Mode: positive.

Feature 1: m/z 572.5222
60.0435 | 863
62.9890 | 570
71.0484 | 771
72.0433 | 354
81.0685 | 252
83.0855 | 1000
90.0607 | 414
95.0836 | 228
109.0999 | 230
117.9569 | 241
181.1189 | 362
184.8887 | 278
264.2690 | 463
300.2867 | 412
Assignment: Ion formula probably C34H70NO5+. Estimated probability 0.57. Observed at 1105 s.
Peak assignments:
  264.2690 = C18H34N+
  83.0855 = C6H11+
  72.0433 = C3H6NO+
  71.0484 = C4H7O+
  60.0435 = C2H6NO+

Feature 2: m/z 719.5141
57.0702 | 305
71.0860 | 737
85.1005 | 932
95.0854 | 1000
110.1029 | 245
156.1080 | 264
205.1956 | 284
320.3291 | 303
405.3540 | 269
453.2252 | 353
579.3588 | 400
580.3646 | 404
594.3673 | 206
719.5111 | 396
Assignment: Low-mass fragments fit 95.0854 C7H11+, 85.1005 C6H13+, 71.0860 C5H11+, 57.0702 C4H9+. Formula: undetermined. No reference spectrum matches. Observed at 1293 s.

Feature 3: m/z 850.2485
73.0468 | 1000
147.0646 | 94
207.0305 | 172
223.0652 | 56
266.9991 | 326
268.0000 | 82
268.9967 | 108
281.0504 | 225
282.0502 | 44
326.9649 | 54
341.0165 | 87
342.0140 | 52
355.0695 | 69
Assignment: Likely siloxane background ion. Estimated probability 0.95. Observed at 1248 s.

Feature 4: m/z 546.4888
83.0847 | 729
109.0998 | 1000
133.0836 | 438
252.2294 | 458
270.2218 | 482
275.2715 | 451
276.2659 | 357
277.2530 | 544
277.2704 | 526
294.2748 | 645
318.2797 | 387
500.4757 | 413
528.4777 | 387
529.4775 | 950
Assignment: Precursor loses H2O to 528.4777. Low-mass fragments fit 83.0847 C6H11+. Formula: undetermined. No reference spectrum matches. Observed at 1118 s.

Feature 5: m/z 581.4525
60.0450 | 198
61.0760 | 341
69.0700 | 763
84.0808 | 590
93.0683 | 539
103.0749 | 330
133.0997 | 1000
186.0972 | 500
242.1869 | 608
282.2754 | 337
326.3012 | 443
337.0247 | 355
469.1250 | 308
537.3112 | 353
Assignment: Low-mass fragments fit 84.0808 C5H10N+, 69.0700 C5H9+, 61.0760 C2H9N2+, 60.0450 C2H6NO+. Formula: undetermined. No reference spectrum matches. Observed at 1257 s.

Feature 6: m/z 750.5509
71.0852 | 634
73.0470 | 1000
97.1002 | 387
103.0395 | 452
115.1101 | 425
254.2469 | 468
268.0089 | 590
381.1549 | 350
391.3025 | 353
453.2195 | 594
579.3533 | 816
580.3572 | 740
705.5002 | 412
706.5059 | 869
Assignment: Low-mass fragments fit 103.0395 C4H7O3+, 97.1002 C7H13+, 71.0852 C5H11+. Formula: undetermined. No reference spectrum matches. Observed at 1236 s.

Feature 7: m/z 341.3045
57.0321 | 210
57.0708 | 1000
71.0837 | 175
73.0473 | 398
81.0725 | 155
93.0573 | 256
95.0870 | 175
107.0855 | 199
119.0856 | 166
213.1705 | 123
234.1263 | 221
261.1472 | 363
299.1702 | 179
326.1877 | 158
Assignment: Composition C21H41O3+; not identified further. Much of the strong signal is not assigned to this ion. Observed at 1225 s.

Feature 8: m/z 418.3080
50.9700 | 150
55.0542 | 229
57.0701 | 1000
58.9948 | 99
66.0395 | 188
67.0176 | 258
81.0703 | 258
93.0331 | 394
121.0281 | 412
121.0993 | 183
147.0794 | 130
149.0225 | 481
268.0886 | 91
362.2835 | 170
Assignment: Low-mass fragments fit 81.0703 C6H9+, 57.0701 C4H9+, 55.0542 C4H7+. Formula candidates: C22H45NO4P+ 0.31. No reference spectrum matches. Observed at 1150 s.

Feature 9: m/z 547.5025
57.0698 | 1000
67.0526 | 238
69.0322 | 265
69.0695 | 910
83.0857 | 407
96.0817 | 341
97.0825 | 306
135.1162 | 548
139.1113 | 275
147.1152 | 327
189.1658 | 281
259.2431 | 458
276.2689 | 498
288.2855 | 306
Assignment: Low-mass fragments fit 135.1162 C10H15+, 83.0857 C6H11+, 69.0695 C5H9+, 57.0698 C4H9+. Formula candidates: C31H67N2O5+ 0.09. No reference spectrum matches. Observed at 1189 s.

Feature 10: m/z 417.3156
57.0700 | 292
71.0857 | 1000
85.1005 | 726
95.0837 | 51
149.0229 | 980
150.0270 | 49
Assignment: Low-mass fragments fit 85.1005 C6H13+, 71.0857 C5H11+, 57.0700 C4H9+. Formula: undetermined. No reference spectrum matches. Observed at 1241 s.

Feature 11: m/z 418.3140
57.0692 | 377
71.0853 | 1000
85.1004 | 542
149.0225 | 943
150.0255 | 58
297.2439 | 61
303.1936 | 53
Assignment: Low-mass fragments fit 85.1004 C6H13+, 71.0853 C5H11+, 57.0692 C4H9+. Formula: undetermined. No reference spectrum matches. Observed at 1162 s.

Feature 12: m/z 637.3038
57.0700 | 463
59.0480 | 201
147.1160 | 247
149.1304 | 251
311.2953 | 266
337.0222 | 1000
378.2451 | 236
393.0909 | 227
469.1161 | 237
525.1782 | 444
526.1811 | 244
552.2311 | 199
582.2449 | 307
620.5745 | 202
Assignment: Tentatively Neomycin, NCC1OC(OC2C(CO)OC(OC3C(O)C(N)CC(N)C3OC3OC(CN)C(O)C(O)C3N)C2O)C(N)C(O)C1O or a related isomer (C23H46N6O13, [M+Na]+). Likely class: Organooxygen compounds. A better scan would help confirm this. Estimated probability 0.58. Observed at 1218 s.
Peak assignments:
  525.1782 = C15H30N6NaO13+
  378.2451 = C17H33N5NaO3+
  147.1160 = C11H15+
  57.0700 = C4H9+
Structure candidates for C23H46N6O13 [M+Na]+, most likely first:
  Neomycin, NCC1OC(OC2C(CO)OC(OC3C(O)C(N)CC(N)C3OC3OC(CN)C(O)C(O)C3N)C2O)C(N)C(O)C1O 0.58
  other 0.42

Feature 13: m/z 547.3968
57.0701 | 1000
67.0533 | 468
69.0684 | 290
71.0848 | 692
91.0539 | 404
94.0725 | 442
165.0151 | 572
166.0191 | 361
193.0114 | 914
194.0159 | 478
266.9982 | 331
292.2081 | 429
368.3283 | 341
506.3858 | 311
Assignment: Ion formula probably C33H55O6+. A better scan would help confirm this. Observed at 1278 s.

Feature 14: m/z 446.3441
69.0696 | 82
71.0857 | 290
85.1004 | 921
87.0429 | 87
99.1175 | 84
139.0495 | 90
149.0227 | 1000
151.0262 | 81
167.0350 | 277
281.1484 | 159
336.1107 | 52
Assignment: Low-mass fragments fit 139.0495 C6H7N2O2+, 99.1175 C7H15+, 85.1004 C6H13+, 71.0857 C5H11+, 69.0696 C5H9+. Formula: undetermined. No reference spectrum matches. Observed at 1151 s.

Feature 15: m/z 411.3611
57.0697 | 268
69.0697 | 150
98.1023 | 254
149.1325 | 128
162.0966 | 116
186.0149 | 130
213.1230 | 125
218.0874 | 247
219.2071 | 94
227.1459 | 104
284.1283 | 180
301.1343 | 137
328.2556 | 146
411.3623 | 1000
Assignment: Composition C29H47O+; not identified further. A better scan would help confirm this. Observed at 1214 s.

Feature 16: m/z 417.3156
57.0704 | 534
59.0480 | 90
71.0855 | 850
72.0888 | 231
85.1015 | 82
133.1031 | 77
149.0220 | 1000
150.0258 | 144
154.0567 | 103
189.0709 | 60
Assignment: Low-mass fragments fit 85.1015 C6H13+, 71.0855 C5H11+, 57.0704 C4H9+. Formula: undetermined. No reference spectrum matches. Observed at 1154 s.

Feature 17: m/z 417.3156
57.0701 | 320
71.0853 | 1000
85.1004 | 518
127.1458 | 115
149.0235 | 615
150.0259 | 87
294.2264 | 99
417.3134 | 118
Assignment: Low-mass fragments fit 85.1004 C6H13+, 71.0853 C5H11+, 57.0701 C4H9+. Formula: undetermined. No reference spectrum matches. Observed at 1115 s.

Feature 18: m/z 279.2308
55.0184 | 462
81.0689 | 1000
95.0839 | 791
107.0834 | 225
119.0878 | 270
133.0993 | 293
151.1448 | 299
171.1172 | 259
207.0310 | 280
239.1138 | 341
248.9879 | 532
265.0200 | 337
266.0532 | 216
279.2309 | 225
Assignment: Composition C18H31O2+; not identified further. Much of the strong signal is not assigned to this ion. Observed at 1256 s.

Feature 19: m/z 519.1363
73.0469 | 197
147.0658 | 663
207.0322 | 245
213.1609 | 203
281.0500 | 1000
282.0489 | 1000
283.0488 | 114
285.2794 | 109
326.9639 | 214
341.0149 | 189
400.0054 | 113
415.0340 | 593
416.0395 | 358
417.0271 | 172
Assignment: Likely siloxane background ion. Estimated probability 0.95. Observed at 1249 s.

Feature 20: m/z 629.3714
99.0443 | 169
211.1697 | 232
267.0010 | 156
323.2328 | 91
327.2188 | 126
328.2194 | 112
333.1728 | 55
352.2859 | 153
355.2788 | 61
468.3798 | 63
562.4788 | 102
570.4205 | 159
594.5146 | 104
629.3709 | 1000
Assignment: Ion formula probably C38H55NaO4P+. This ion alone may not settle the call. Observed at 1269 s.

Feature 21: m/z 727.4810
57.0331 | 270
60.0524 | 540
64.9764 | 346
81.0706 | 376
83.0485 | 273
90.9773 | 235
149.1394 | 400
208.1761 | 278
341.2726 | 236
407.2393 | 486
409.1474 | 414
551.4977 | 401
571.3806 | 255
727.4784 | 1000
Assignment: Ion formula probably C45H69NaO4P+. This ion alone may not settle the call. Much of the strong signal is not assigned to this ion. Observed at 1258 s.

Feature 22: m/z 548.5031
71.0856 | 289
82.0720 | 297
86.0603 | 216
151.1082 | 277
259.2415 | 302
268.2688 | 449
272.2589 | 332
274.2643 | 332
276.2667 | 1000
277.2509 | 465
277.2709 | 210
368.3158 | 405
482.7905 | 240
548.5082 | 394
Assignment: A weak lead: Cer 35:3;O2, C35H65NO3, [M+H]+. A better scan would help confirm this. Estimated probability 0.69. Observed at 1199 s.
Peak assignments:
  548.5082 = C35H66NO3+ (precursor)
  368.3158 = C22H42NO3+
  277.2509 = C19H33O+
  276.2667 = C19H34N+
  274.2643 = C20H34+•
  272.2589 = C16H34NO2+
  259.2415 = C19H31+
  86.0603 = C4H8NO+
  71.0856 = C5H11+

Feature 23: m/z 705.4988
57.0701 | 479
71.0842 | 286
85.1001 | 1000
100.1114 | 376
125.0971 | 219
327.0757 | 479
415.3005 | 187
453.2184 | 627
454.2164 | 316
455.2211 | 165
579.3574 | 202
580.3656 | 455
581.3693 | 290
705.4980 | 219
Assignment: Ion formula probably C45H70O4P+. Estimated probability 0.57. Observed at 1269 s.
Peak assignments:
  705.4980 = C45H70O4P+ (precursor)
  580.3656 = C36H53O4P+•
  579.3574 = C36H52O4P+
  453.2184 = C27H34O4P+
  415.3005 = C30H39O+
  327.0757 = C18H16O4P+
  85.1001 = C6H13+
  57.0701 = C4H9+
Structure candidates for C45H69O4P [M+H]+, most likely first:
  tris(2-nonylphenyl) phosphate, CCCCCCCCCc1ccccc1OP(=O)(Oc1ccccc1CCCCCCCCC)Oc1ccccc1CCCCCCCCC 0.19
  tris(4-nonylphenyl) phosphate, CCCCCCCCCc1ccc(OP(=O)(Oc2ccc(CCCCCCCCC)cc2)Oc2ccc(CCCCCCCCC)cc2)cc1 0.08
  (3-nonylphenyl) bis(4-nonylphenyl) phosphate, CCCCCCCCCc1ccc(OP(=O)(Oc2ccc(CCCCCCCCC)cc2)Oc2cccc(CCCCCCCCC)c2)cc1 0.04
  other 0.69

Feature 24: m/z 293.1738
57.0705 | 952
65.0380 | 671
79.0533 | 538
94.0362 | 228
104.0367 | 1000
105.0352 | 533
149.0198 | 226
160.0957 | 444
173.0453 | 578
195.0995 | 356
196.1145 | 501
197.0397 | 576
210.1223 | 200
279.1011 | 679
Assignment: Composition C17H25O4+; not identified further. A better scan would help confirm this. Much of the strong signal is not assigned to this ion. Observed at 1125 s.

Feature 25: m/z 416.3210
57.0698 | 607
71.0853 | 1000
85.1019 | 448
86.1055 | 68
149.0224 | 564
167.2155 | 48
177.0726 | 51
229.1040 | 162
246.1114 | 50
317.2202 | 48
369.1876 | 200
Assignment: Low-mass fragments fit 85.1019 C6H13+, 71.0853 C5H11+, 57.0698 C4H9+. Formula candidates: C23H46NO3S+ 0.11. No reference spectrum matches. Observed at 1161 s.

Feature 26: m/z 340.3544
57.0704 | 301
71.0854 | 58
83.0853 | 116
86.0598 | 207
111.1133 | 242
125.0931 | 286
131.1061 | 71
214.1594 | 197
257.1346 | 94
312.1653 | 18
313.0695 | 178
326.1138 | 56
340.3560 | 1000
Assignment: Composition C22H46NO+; not identified further. May be an in-source fragment. Observed at 1127 s.

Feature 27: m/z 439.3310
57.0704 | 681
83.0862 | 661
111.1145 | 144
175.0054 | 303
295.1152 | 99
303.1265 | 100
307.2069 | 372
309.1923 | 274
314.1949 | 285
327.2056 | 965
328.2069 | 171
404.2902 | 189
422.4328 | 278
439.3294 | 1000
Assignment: Ion formula probably C28H43N2O2+. Estimated probability 0.69. Observed at 1128 s.
Peak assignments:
  439.3294 = C28H43N2O2+ (precursor)
  327.2056 = C20H27N2O2+
  307.2069 = C22H27O+
  83.0862 = C6H11+
  57.0704 = C4H9+

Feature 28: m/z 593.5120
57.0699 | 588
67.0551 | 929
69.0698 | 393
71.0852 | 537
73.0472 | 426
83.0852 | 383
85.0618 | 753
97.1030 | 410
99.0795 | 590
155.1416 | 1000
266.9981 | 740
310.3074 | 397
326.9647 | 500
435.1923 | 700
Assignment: Low-mass fragments fit 83.0852 C6H11+, 71.0852 C5H11+, 69.0698 C5H9+, 67.0551 C5H7+, 57.0699 C4H9+. Formula: undetermined. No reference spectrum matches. Observed at 1284 s.

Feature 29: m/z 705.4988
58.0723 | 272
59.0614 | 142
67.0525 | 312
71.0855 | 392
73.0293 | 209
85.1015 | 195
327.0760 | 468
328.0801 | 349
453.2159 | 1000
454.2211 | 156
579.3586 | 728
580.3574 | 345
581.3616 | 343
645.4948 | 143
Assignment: Ion formula probably C45H70O4P+. A better scan would help confirm this. Estimated probability 0.72. Observed at 1132 s.
Peak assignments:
  579.3586 = C36H52O4P+
  453.2159 = C27H34O4P+
  327.0760 = C18H16O4P+
  85.1015 = C6H13+
  71.0855 = C5H11+
Structure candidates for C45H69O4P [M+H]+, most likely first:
  tris(2-nonylphenyl) phosphate, CCCCCCCCCc1ccccc1OP(=O)(Oc1ccccc1CCCCCCCCC)Oc1ccccc1CCCCCCCCC 0.09
  tris(4-nonylphenyl) phosphate, CCCCCCCCCc1ccc(OP(=O)(Oc2ccc(CCCCCCCCC)cc2)Oc2ccc(CCCCCCCCC)cc2)cc1 0.04
  (3-nonylphenyl) bis(4-nonylphenyl) phosphate, CCCCCCCCCc1ccc(OP(=O)(Oc2ccc(CCCCCCCCC)cc2)Oc2cccc(CCCCCCCCC)c2)cc1 0.03
  other 0.84

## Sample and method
Organisms in the study include: Tolypocladium inflatum, Tolypocladium geodes, Tolypocladium cylindrosporum, Tolypocladium tundrense
Mass spectrometer: 6545 Q-TOF LC/MS
Preparation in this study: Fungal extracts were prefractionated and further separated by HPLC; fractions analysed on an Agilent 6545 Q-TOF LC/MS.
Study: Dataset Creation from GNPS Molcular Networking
